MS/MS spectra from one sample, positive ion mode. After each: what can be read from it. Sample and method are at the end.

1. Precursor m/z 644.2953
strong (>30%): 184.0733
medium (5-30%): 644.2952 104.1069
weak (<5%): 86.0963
Formula candidates: C32H48NNaO9P+ 0.38; C34H47NO9P+ 0.24. Fragments with one fitting formula: 104.1069 C5H14NO+. tR 740 s.

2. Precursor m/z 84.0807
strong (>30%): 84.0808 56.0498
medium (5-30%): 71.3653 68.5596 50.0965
Composition C5H10N+; not identified further. A better scan would help confirm this. tR 745 s.
Peaks: 56.0498: C3H6N+ loss of C2H4; 84.0808: C5H10N+ precursor

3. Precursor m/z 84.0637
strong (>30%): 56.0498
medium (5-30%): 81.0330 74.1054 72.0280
Ion C4H7N2+, likely [M+H]+ of C4H6N2; structure open. The selected precursor is its M+1 isotope peak. tR 744 s.

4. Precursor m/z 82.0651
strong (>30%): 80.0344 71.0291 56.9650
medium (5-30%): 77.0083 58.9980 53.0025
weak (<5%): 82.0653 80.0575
Composition C5H8N+; not identified further. Another ion of the same compound would help confirm this. Much of the strong signal is not assigned to this ion. tR 747 s.

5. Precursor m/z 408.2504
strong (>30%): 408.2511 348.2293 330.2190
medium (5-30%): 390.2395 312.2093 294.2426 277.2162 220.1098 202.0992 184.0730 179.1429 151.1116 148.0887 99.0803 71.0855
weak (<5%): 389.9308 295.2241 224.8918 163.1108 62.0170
Formula candidates: C19H39NO6P+ 0.84; C24H35NNaO3+ 0.09. Top candidate: [M+H]+ of C19H38NO6P. Assuming C19H39NO6P+: fragment formulas: 390.2395 C19H37NO5P+, 348.2293 C17H35NO4P+, 330.2190 C17H33NO3P+, 294.2426 C18H32NO2+, 277.2162 C18H29O2+, 220.1098 C9H19NO3P+, 184.0730 C5H15NO4P+, 179.1429 C12H19O+, 163.1108 C11H15O+, 151.1116 C10H15O+, 99.0803 C6H11O+, 71.0855 C5H11+. Precursor loses H2O to 390.2395, C2H4O2 to 348.2293. tR 747 s.

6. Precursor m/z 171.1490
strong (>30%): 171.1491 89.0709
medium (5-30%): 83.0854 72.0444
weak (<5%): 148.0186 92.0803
Ion C9H19N2O+, likely [M+H]+ of C9H18N2O; structure open. tR 750 s.
Chance of each structure for C9H18N2O [M+H]+: 3-Cyclohexyl-1,1-dimethylurea, CN(C)C(=O)NC1CCCCC1 (0.28); none of these (0.72)
Peaks: 72.0444: C3H6NO+ loss of C6H13N; 83.0854: C6H11+ loss of C3H8N2O; 89.0709: C3H9N2O+ loss of C6H10; 171.1491: C9H19N2O+ precursor

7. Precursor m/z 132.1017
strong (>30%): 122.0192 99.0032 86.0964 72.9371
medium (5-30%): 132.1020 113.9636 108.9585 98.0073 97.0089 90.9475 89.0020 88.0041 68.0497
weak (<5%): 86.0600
Ion C6H14NO2+, likely [M+H]+ of C6H13NO2; structure open. Much of the strong signal is not assigned to this ion. tR 748 s.

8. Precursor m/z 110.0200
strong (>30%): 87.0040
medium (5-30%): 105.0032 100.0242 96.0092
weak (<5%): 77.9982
Likely magnesium adduct ion: MgC2H4N3O+. tR 742 s.

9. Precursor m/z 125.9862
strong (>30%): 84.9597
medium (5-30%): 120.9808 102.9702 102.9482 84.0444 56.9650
Likely calcium adduct ion: CaC3H4NO2+. tR 741 s.

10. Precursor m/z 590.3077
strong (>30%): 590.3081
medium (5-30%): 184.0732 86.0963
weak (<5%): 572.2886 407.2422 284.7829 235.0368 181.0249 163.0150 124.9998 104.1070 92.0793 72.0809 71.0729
Ion formula probably C28H49NO10P+. A better scan would help confirm this. tR 746 s.
Peaks: 72.0809: C4H10N+; 86.0963: C5H12N+; 104.1070: C5H14NO+; 124.9998: C2H6O4P+; 163.0150: C5H8O4P+; 181.0249: C5H10O5P+; 184.0732: C5H15NO4P+; 235.0368: C8H12O6P+; 407.2422: C23H35O6+ loss of C5H14NO4P; 590.3081: C28H49NO10P+ precursor

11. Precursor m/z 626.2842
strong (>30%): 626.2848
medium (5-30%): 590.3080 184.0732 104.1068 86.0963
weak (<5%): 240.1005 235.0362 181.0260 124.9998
Precursor loses HCl to 590.3080. Fragments with one fitting formula: 104.1068 C5H14NO+, 86.0963 C5H12N+. tR 753 s.

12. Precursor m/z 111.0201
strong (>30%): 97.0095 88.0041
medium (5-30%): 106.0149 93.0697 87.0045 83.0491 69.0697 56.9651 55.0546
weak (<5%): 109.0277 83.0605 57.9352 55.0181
Unknown. tR 751 s.

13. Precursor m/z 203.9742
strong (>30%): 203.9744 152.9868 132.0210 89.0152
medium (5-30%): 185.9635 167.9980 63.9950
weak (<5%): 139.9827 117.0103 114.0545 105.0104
Ion C5H9Cl3NO+, likely [M+H]+ of C5H8Cl3NO; structure open. tR 749 s.
Peaks: 63.9950: CH3ClN+ loss of C4H6Cl2O; 89.0152: C4H6Cl+ loss of CH3Cl2NO; 105.0104: C4H6ClO+ loss of CH3Cl2N; 152.9868: C5H7Cl2O+ loss of H2ClN; 167.9980: C5H8Cl2NO+ loss of HCl; 185.9635: C5H7Cl3N+ loss of H2O; 203.9744: C5H9Cl3NO+ precursor

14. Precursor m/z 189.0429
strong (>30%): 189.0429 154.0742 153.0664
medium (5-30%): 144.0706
Ion C7H10ClN2O2+, likely [M+H]+ of C7H9ClN2O2; structure open. tR 739 s.
Peaks: 153.0664: C7H9N2O2+ loss of HCl; 154.0742: C7H10N2O2+•; 189.0429: C7H10ClN2O2+ precursor

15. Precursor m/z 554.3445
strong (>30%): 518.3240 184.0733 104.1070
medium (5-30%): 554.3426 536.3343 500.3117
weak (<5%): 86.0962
Ion C26H53NO9P+, likely [M+H]+ of C26H52NO9P; structure open. Likely class: Glycerophospholipids. tR 741 s.
Chance of each structure for C26H52NO9P [M+H]+: CC(=O)OC(COCCCCCCCCCCCCCCCC(=O)O)COP(=O)([O-])OCC[N+](C)(C)C (0.09); none of these (0.91)
Peaks: 86.0962: C5H12N+; 104.1070: C5H14NO+; 184.0733: C5H15NO4P+; 500.3117: C26H47NO6P+ loss of 3 H2O; 518.3240: C26H49NO7P+ loss of 2 H2O; 536.3343: C26H51NO8P+ loss of H2O; 554.3426: C26H53NO9P+ precursor

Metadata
Organism or sample type: Homo sapiens
Preparation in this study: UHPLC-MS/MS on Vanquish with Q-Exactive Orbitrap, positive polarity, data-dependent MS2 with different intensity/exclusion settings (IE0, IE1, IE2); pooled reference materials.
Sample: material: serum; method: LC-MS/MS positive, data-dependent MS2 setting IE0
Project: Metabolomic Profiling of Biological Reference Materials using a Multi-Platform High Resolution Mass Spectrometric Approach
